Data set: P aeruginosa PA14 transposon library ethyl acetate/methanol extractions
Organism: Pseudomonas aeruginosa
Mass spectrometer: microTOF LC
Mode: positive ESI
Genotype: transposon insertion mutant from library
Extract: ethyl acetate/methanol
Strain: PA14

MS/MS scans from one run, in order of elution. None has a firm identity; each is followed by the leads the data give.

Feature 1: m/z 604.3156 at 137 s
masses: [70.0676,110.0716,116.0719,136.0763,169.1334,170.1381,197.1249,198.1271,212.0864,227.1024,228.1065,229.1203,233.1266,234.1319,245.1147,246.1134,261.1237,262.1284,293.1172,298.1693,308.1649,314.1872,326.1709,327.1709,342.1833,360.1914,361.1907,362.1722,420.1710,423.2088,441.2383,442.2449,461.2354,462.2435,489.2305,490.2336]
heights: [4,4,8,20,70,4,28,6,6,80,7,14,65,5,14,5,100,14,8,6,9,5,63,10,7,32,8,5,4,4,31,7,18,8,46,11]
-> Tentatively CC(C)C(N)C(=O)N1CCCC1C(=O)NC(Cc1ccc(O)cc1)C(=O)N1CCCC1C(=O)NC(CCC(N)=O)C(=O)O or a related isomer (C29H42N6O8, [M+H]+). The selected precursor is its M+1 isotope peak.

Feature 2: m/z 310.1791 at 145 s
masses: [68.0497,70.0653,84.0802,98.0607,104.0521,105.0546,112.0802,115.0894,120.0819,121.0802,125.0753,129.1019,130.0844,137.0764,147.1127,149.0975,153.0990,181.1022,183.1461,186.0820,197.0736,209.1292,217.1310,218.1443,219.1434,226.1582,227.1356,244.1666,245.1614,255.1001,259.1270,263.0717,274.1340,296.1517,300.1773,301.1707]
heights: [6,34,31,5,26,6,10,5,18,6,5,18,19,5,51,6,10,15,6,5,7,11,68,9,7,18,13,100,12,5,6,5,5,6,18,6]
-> Ion formula probably C15H24N3O4+. This spectrum alone may not be enough to confirm it.
Peak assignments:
68.0497 C4H6N+
70.0653 C4H8N+
84.0802 C5H10N+
98.0607 C5H8NO+
120.0819 C8H10N+
129.1019 C6H13N2O+
130.0844 C6H12NO2+
147.1127 C6H15N2O2+
149.0975 C10H13O+
181.1022 C14H13+
209.1292 C11H17N2O2+
244.1666 C11H22N3O3+ (C4H2O lost)
Structure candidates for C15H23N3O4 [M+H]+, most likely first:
Pro-Pro-Pro, O=C(O)C1CCCN1C(=O)C1CCCN1C(=O)C1CCCN1: 41%
other: 59%

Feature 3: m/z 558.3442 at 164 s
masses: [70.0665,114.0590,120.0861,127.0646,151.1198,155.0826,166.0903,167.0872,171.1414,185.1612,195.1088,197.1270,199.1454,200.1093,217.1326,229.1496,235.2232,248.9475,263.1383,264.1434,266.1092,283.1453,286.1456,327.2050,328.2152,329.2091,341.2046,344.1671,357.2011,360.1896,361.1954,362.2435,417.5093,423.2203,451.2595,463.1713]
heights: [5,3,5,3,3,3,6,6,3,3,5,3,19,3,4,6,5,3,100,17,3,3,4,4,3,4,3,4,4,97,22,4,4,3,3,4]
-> Ion formula probably C28H44N7O5+. This ion alone may not settle the call.
Peak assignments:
70.0665 C4H8N+
195.1088 C5H15N4O4+
199.1454 C10H19N2O2+
235.2232 C9H27N6O+
263.1383 C14H19N2O3+
286.1456 C17H20NO3+
360.1896 C19H26N3O4+

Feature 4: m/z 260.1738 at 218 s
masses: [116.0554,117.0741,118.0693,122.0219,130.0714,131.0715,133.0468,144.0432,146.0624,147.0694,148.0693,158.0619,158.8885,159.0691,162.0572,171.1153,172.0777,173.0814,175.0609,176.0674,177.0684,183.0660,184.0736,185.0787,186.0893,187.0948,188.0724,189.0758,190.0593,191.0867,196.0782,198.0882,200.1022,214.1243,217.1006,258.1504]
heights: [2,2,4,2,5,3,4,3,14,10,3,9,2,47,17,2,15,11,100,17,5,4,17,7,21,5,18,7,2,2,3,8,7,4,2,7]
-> Reads as calcium adduct ion (CaC15H26N+).

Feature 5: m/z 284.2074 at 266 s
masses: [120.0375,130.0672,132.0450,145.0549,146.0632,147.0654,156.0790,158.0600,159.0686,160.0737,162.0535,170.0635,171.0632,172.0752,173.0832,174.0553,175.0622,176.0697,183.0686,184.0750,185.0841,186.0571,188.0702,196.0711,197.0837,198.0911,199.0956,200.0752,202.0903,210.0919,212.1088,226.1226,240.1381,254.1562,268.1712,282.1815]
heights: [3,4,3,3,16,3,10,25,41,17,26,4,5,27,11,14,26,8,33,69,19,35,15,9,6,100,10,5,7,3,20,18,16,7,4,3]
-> Reads as calcium adduct ion (CaC15H32O2+). A better scan would help confirm this.

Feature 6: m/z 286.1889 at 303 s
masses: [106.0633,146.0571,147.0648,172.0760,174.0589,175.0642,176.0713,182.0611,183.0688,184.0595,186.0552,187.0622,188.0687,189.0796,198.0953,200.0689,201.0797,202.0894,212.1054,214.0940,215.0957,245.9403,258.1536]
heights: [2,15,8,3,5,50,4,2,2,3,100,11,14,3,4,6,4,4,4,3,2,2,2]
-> Reads as calcium adduct ion (CaC17H28N+).

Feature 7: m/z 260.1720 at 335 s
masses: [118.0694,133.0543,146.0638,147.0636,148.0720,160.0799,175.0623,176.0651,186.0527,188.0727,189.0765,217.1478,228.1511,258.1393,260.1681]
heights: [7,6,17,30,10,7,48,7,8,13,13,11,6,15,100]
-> Reads as calcium adduct ion (CaC15H26N+). A better scan would help confirm this.

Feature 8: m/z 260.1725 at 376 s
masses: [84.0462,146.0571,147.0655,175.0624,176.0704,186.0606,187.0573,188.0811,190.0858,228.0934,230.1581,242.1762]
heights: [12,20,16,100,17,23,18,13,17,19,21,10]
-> Reads as calcium adduct ion (CaC15H26N+). A better scan would help confirm this.

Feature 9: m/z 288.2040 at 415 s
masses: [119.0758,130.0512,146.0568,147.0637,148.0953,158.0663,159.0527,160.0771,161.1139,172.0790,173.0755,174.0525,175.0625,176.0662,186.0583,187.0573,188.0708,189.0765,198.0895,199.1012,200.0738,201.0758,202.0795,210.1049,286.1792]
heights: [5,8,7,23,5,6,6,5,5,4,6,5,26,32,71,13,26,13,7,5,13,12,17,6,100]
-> Reads as calcium adduct ion (CaC17H30N+).

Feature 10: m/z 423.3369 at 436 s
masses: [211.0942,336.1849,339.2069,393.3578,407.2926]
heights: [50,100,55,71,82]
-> Ion formula probably C23H48KN2O2+. This ion alone may not settle the call.

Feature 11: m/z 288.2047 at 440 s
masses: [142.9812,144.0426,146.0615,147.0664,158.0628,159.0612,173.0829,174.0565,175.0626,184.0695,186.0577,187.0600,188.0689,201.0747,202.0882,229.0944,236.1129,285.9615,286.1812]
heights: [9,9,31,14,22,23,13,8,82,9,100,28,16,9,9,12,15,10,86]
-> Reads as calcium adduct ion (CaC17H30N+).
